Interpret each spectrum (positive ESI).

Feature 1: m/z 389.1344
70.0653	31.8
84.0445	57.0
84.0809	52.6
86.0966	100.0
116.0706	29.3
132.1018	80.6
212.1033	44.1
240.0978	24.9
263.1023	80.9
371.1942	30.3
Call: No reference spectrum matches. Candidate ion formulas, none certain: C19H21N2O7+, score 0.49. Small ions: 116.0706 C5H10NO2+, 86.0966 C5H12N+, 84.0809 C5H10N+, 84.0445 C4H6NO+, 70.0653 C4H8N+. Observed at 56 s.

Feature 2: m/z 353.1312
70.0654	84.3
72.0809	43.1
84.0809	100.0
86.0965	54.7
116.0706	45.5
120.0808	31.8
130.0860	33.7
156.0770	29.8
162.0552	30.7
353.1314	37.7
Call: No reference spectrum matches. Candidate ion formulas, none certain: C14H22N2NaO7+, score 0.21. Small ions: 120.0808 C8H10N+, 116.0706 C5H10NO2+, 86.0965 C5H12N+, 84.0809 C5H10N+, 72.0809 C4H10N+, 70.0654 C4H8N+. Observed at 60 s.

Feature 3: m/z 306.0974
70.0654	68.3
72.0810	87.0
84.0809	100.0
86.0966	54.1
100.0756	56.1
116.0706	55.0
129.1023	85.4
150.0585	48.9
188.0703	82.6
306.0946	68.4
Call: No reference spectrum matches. No formula scored well. Small ions: 116.0706 C5H10NO2+, 86.0966 C5H12N+, 84.0809 C5H10N+, 72.0810 C4H10N+, 70.0654 C4H8N+. Observed at 61 s.

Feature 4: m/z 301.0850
70.0654	45.1 <C4H8N+>
72.0811	35.9 <C4H10N+>
84.0809	32.1 <C5H10N+>
86.0965	100.0 <C5H12N+>
114.0662	46.1
116.0706	46.5 <C5H10NO2+>
142.0863	69.4 <C7H12NO2+>
184.0427	61.4 <C8H10NO2S+>
185.1647	32.4
301.0840	32.1 <precursor>
Call: Ion formula probably C12H17N2O5S+. Observed at 62 s.

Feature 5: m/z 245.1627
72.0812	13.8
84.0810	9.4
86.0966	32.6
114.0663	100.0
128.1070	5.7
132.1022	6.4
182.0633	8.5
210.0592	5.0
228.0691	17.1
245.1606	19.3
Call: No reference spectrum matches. No formula scored well. Small ions: 132.1022 C6H14NO2+, 86.0966 C5H12N+, 84.0810 C5H10N+, 72.0812 C4H10N+. Observed at 63 s.

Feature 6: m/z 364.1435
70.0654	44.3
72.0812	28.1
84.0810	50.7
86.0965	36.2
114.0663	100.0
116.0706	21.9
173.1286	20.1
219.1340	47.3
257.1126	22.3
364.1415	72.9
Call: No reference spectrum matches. No formula scored well. Small ions: 116.0706 C5H10NO2+, 86.0965 C5H12N+, 84.0810 C5H10N+, 72.0812 C4H10N+, 70.0654 C4H8N+. Observed at 63 s.

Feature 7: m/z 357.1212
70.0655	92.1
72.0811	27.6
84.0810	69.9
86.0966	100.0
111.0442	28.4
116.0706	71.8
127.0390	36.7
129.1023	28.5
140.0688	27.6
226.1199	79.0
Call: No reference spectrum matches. Candidate ion formulas, none certain: C15H22N2O6P+, score 0.15. Small ions: 116.0706 C5H10NO2+, 86.0966 C5H12N+, 84.0810 C5H10N+, 72.0811 C4H10N+, 70.0655 C4H8N+. Observed at 64 s.

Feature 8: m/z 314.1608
70.0655	18.9 <C4H8N+>
72.0811	16.0 <C4H10N+>
84.0809	31.3 <C5H10N+>
84.9599	24.3
114.0663	36.8 <C4H8N3O+>
116.0708	17.3 <C5H10NO2+>
264.0182	19.9
269.1872	17.6
292.0122	26.0
314.1599	100.0 <precursor>
Call: Ion formula probably C16H20N5O2+. The call may need more than this one scan. Observed at 72 s.

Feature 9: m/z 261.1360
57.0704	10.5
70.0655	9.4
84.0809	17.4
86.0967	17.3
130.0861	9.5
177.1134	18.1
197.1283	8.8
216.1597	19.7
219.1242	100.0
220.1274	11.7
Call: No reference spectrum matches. No formula scored well. Small ions: 86.0967 C5H12N+, 84.0809 C5H10N+, 70.0655 C4H8N+, 57.0704 C4H9+. Observed at 74 s.

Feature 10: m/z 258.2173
72.0811	8.7 <C4H10N+>
84.0809	16.9 <C5H10N+>
86.0966	100.0 <C5H12N+>
103.1230	45.3 <C5H15N2+>
114.0914	28.5 <C6H12NO+>
128.1070	46.6 <C7H14NO+>
142.0322	7.3
156.1018	8.7 <C8H14NO2+>
200.1278	7.4
258.2175	56.0 <precursor>
Call: C13H28N3O2+; most likely C13H27N3O2 as [M+H]+. No structure assigned. Observed at 74 s.

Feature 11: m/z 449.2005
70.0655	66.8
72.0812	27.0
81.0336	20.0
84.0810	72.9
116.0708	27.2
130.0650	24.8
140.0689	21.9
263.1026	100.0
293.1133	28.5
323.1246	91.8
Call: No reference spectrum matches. No formula scored well. Small ions: 130.0650 C9H8N+, 116.0708 C5H10NO2+, 84.0810 C5H10N+, 72.0812 C4H10N+, 70.0655 C4H8N+. Observed at 76 s.

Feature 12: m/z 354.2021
70.0654	42.1 <C4H8N+>
72.0810	39.3 <C4H10N+>
84.0809	50.1 <C5H10N+>
110.0714	37.2 <C5H8N3+>
116.0707	59.0 <C5H10NO2+>
120.0808	33.6 <C8H10N+>
143.0819	27.3 <C6H11N2O2+>
189.0871	30.9 <C7H13N2O4+>
308.1969	27.4 <C16H26N3O3+ (CH2O2 lost)>
354.2026	100.0 <precursor>
Call: C17H28N3O5+; most likely C17H27N3O5 as [M+H]+. No structure assigned. Observed at 76 s.

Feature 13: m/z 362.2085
70.0655	18.1 <C4H8N+>
72.0811	13.3 <C4H10N+>
84.0809	21.7 <C5H10N+>
86.0966	33.3 <C5H12N+>
110.0713	57.1 <C5H8N3+>
119.0854	13.1 <C9H11+>
147.1168	16.8 <C11H15+>
149.0597	13.4 <C9H9O2+>
156.0770	76.6 <C6H10N3O2+>
362.2081	100.0 <precursor>
Call: Ion formula probably C19H28N3O4+. Observed at 77 s.

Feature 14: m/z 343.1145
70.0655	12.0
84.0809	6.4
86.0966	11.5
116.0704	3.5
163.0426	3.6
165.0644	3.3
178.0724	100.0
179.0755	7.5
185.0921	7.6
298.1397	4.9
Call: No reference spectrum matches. Candidate ion formulas, none certain: C15H23N2O3S2+, score 0.15. Small ions: 86.0966 C5H12N+, 84.0809 C5H10N+, 70.0655 C4H8N+. Observed at 82 s.

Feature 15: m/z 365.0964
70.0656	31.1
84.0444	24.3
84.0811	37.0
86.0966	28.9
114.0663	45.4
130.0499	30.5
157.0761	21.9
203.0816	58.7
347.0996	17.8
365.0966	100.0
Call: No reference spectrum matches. Candidate ion formulas, none certain: C10H18N6O7P+, score 0.09. Small ions: 157.0761 C10H9N2+, 130.0499 C5H8NO3+, 86.0966 C5H12N+, 84.0811 C5H10N+, 84.0444 C4H6NO+, 70.0656 C4H8N+. Observed at 82 s.

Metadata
Organism: Mus musculus
Instrument: Q Exactive
Preparation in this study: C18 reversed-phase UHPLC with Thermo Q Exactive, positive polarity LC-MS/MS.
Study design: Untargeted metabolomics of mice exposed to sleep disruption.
Strain: C57BL/6N
Method: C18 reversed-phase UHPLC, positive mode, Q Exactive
Treatment: sleep disruption (group not specified)
Dataset: ONR MouseStudy
Repository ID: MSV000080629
